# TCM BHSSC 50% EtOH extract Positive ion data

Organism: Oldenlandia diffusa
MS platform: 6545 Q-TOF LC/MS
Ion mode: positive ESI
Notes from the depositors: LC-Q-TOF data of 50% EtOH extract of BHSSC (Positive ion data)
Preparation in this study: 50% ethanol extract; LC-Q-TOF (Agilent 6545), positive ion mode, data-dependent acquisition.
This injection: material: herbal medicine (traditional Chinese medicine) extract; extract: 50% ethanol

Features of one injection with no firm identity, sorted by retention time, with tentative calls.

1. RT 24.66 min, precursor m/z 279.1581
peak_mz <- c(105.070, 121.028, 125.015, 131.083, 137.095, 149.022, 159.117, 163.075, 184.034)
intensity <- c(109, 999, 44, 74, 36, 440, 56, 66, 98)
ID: [M+H]+ of C16H22O4; probably Dibutyl phthalate, CCCCOC(=O)c1ccccc1C(=O)OCCCC or a near isomer. Class: Benzene and substituted derivatives. Confidence 0.71.
Possible structures for C16H22O4 [M+H]+ (probability): 0.71 Dibutyl phthalate, CCCCOC(=O)c1ccccc1C(=O)OCCCC | 0.04 Diisobutyl phthalate, CC(C)COC(=O)c1ccccc1C(=O)OCC(C)C | 0.25 none of these

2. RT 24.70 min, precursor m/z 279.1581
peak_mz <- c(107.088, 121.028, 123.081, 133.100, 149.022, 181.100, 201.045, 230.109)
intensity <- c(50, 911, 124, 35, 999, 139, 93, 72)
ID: [M+H]+ of C16H22O4; probably Dibutyl phthalate, CCCCOC(=O)c1ccccc1C(=O)OCCCC or a near isomer. Class: Benzene and substituted derivatives. Confidence 0.77.
Possible structures for C16H22O4 [M+H]+ (probability): 0.77 Dibutyl phthalate, CCCCOC(=O)c1ccccc1C(=O)OCCCC | 0.06 Diisobutyl phthalate, CC(C)COC(=O)c1ccccc1C(=O)OCC(C)C | 0.17 none of these

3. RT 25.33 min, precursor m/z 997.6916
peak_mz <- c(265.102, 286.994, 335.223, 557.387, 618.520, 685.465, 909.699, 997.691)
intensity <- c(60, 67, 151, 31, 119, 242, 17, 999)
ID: Tentative composition C57H98NaO12+.

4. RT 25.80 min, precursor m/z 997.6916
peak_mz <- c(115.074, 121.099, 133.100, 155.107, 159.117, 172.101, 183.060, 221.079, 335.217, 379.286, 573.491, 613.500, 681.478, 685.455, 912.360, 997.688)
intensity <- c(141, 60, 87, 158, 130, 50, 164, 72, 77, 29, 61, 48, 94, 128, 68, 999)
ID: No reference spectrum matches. Formula: undetermined. Small ions: 159.117 C12H15+, 155.107 C9H15O2+.

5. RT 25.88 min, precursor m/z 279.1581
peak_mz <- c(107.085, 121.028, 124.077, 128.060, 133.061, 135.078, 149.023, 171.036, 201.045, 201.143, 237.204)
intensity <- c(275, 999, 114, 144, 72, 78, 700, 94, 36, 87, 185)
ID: Likely formula C16H22O4 ([M+H]+, ion C16H23O4+). Class: Benzene and substituted derivatives. Confidence 0.87.
Possible structures for C16H22O4 [M+H]+ (probability): 0.30 Dibutyl phthalate, CCCCOC(=O)c1ccccc1C(=O)OCCCC | 0.07 Octyl hydrogen phthalate, CCCCCCCCOC(=O)c1ccccc1C(=O)O | 0.06 Diisobutyl phthalate, CC(C)COC(=O)c1ccccc1C(=O)OCC(C)C | 0.04 2-Methyl butyl propyl phthalate, CCCOC(=O)c1ccccc1C(=O)OCC(C)CC | 0.03 Butyl isobutyl phthalate, CCCCOC(=O)c1ccccc1C(=O)OCC(C)C | 0.50 none of these

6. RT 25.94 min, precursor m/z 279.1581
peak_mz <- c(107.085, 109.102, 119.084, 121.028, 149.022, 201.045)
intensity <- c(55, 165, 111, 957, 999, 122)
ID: [M+H]+ of C16H22O4; probably Dibutyl phthalate, CCCCOC(=O)c1ccccc1C(=O)OCCCC or a near isomer. Class: Benzene and substituted derivatives. Confidence 0.77.
Possible structures for C16H22O4 [M+H]+ (probability): 0.77 Dibutyl phthalate, CCCCOC(=O)c1ccccc1C(=O)OCCCC | 0.05 Diisobutyl phthalate, CC(C)COC(=O)c1ccccc1C(=O)OCC(C)C | 0.18 none of these

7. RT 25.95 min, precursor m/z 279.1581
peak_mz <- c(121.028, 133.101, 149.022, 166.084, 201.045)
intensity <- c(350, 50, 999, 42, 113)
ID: Likely formula C16H22O4 ([M+H]+, ion C16H23O4+). Class: Benzene and substituted derivatives. Confidence 0.89.
Possible structures for C16H22O4 [M+H]+ (probability): 0.32 Dibutyl phthalate, CCCCOC(=O)c1ccccc1C(=O)OCCCC | 0.08 Diisobutyl phthalate, CC(C)COC(=O)c1ccccc1C(=O)OCC(C)C | 0.60 none of these

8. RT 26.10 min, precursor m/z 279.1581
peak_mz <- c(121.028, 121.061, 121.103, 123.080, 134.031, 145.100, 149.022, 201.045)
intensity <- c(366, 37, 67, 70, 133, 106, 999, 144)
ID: Likely formula C16H22O4 ([M+H]+, ion C16H23O4+). Class: Benzene and substituted derivatives. Confidence 0.90.
Possible structures for C16H22O4 [M+H]+ (probability): 0.44 Dibutyl phthalate, CCCCOC(=O)c1ccccc1C(=O)OCCCC | 0.07 Diisobutyl phthalate, CC(C)COC(=O)c1ccccc1C(=O)OCC(C)C | 0.49 none of these

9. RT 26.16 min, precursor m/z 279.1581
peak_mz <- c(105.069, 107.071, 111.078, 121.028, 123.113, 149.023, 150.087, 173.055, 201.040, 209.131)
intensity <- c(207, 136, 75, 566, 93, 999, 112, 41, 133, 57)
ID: Tentatively Dibutyl phthalate, CCCCOC(=O)c1ccccc1C(=O)OCCCC or a related isomer (C16H22O4, [M+H]+). Class: Benzene and substituted derivatives. Confidence 0.66.
Possible structures for C16H22O4 [M+H]+ (probability): 0.66 Dibutyl phthalate, CCCCOC(=O)c1ccccc1C(=O)OCCCC | 0.04 Diisobutyl phthalate, CC(C)COC(=O)c1ccccc1C(=O)OCC(C)C | 0.30 none of these

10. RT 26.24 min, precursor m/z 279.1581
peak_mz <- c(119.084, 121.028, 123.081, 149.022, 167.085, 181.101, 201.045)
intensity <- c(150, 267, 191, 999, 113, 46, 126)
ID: Tentatively Dibutyl phthalate, CCCCOC(=O)c1ccccc1C(=O)OCCCC or a related isomer (C16H22O4, [M+H]+). Class: Benzene and substituted derivatives. Confidence 0.66.
Possible structures for C16H22O4 [M+H]+ (probability): 0.66 Dibutyl phthalate, CCCCOC(=O)c1ccccc1C(=O)OCCCC | 0.06 Diisobutyl phthalate, CC(C)COC(=O)c1ccccc1C(=O)OCC(C)C | 0.28 none of these

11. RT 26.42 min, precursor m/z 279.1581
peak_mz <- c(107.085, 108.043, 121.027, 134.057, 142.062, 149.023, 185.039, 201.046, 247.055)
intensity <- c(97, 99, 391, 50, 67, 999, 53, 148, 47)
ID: [M+H]+ of C16H22O4; probably Dibutyl phthalate, CCCCOC(=O)c1ccccc1C(=O)OCCCC or a near isomer. Class: Benzene and substituted derivatives. Confidence 0.77.
Possible structures for C16H22O4 [M+H]+ (probability): 0.77 Dibutyl phthalate, CCCCOC(=O)c1ccccc1C(=O)OCCCC | 0.06 Diisobutyl phthalate, CC(C)COC(=O)c1ccccc1C(=O)OCC(C)C | 0.17 none of these

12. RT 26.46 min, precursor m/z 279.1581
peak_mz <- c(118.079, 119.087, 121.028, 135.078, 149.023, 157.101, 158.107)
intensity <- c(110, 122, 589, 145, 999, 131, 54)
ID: Tentatively Dibutyl phthalate, CCCCOC(=O)c1ccccc1C(=O)OCCCC or a related isomer (C16H22O4, [M+H]+). Confidence 0.56.
Possible structures for C16H22O4 [M+H]+ (probability): 0.56 Dibutyl phthalate, CCCCOC(=O)c1ccccc1C(=O)OCCCC | 0.09 Diisobutyl phthalate, CC(C)COC(=O)c1ccccc1C(=O)OCC(C)C | 0.03 Butyl isobutyl phthalate, CCCCOC(=O)c1ccccc1C(=O)OCC(C)C | 0.32 none of these

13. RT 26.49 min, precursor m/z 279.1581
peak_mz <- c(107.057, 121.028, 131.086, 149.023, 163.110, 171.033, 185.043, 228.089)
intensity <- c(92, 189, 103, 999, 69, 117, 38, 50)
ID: Tentatively Dibutyl phthalate, CCCCOC(=O)c1ccccc1C(=O)OCCCC or a related isomer (C16H22O4, [M+H]+). Class: Benzene and substituted derivatives. Confidence 0.56.
Possible structures for C16H22O4 [M+H]+ (probability): 0.56 Dibutyl phthalate, CCCCOC(=O)c1ccccc1C(=O)OCCCC | 0.07 Diisobutyl phthalate, CC(C)COC(=O)c1ccccc1C(=O)OCC(C)C | 0.37 none of these

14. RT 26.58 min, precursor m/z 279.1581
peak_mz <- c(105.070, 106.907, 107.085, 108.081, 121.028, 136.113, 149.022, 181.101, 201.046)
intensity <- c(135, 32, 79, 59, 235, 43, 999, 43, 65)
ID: Tentatively Dibutyl phthalate, CCCCOC(=O)c1ccccc1C(=O)OCCCC or a related isomer (C16H22O4, [M+H]+). Class: Benzene and substituted derivatives. Confidence 0.66.
Possible structures for C16H22O4 [M+H]+ (probability): 0.66 Dibutyl phthalate, CCCCOC(=O)c1ccccc1C(=O)OCCCC | 0.03 Diisobutyl phthalate, CC(C)COC(=O)c1ccccc1C(=O)OCC(C)C | 0.31 none of these

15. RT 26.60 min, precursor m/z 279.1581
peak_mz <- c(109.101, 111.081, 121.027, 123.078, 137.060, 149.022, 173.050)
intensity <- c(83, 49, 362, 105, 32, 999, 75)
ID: [M+H]+ of C16H22O4; probably Dibutyl phthalate, CCCCOC(=O)c1ccccc1C(=O)OCCCC or a near isomer. Class: Benzene and substituted derivatives. Confidence 0.77.
Possible structures for C16H22O4 [M+H]+ (probability): 0.77 Dibutyl phthalate, CCCCOC(=O)c1ccccc1C(=O)OCCCC | 0.04 Diisobutyl phthalate, CC(C)COC(=O)c1ccccc1C(=O)OCC(C)C | 0.19 none of these

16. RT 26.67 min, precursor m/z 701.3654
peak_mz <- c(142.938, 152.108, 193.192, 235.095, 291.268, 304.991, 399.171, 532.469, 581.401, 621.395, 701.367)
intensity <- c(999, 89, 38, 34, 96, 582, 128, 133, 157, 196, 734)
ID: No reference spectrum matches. Formula: undetermined. Neutral losses: HPO3 to 621.395. Small ions: 152.108 C9H14NO+.

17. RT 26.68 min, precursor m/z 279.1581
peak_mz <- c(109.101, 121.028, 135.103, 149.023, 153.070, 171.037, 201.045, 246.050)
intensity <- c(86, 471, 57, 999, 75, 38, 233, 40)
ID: [M+H]+ of C16H22O4; probably Dibutyl phthalate, CCCCOC(=O)c1ccccc1C(=O)OCCCC or a near isomer. Class: Benzene and substituted derivatives. Confidence 0.77.
Possible structures for C16H22O4 [M+H]+ (probability): 0.77 Dibutyl phthalate, CCCCOC(=O)c1ccccc1C(=O)OCCCC | 0.05 Diisobutyl phthalate, CC(C)COC(=O)c1ccccc1C(=O)OCC(C)C | 0.18 none of these

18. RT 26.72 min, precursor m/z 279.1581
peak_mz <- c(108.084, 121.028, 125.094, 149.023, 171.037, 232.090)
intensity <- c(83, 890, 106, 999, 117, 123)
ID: Tentatively Dibutyl phthalate, CCCCOC(=O)c1ccccc1C(=O)OCCCC or a related isomer (C16H22O4, [M+H]+). Confidence 0.51.
Possible structures for C16H22O4 [M+H]+ (probability): 0.51 Dibutyl phthalate, CCCCOC(=O)c1ccccc1C(=O)OCCCC | 0.12 Diisobutyl phthalate, CC(C)COC(=O)c1ccccc1C(=O)OCC(C)C | 0.04 2-Methyl butyl propyl phthalate, CCCOC(=O)c1ccccc1C(=O)OCC(C)CC | 0.33 none of these

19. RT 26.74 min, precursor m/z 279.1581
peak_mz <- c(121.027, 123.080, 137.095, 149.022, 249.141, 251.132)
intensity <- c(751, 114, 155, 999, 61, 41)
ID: Tentatively Dibutyl phthalate, CCCCOC(=O)c1ccccc1C(=O)OCCCC or a related isomer (C16H22O4, [M+H]+). Class: Benzene and substituted derivatives. Confidence 0.56.
Possible structures for C16H22O4 [M+H]+ (probability): 0.56 Dibutyl phthalate, CCCCOC(=O)c1ccccc1C(=O)OCCCC | 0.11 Diisobutyl phthalate, CC(C)COC(=O)c1ccccc1C(=O)OCC(C)C | 0.04 Butyl isobutyl phthalate, CCCCOC(=O)c1ccccc1C(=O)OCC(C)C | 0.29 none of these

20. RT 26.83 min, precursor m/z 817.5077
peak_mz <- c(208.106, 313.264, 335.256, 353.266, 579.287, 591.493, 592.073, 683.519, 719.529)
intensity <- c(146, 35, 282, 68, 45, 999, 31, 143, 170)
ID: Tentatively the lipid SQDG 32:0 (C41H78O12S, [M+Na]+). Confidence 0.65.

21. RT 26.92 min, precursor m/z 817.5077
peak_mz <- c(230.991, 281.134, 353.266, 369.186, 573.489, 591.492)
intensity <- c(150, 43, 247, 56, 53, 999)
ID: Tentatively the lipid SQDG 32:0 (C41H78O12S, [M+Na]+). Confidence 0.68.

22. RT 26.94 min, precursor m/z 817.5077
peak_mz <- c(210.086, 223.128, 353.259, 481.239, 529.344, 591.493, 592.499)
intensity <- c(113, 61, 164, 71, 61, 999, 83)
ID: Tentatively the lipid SQDG 32:0 (C41H78O12S, [M+Na]+). A better scan would help confirm this. Confidence 0.64.
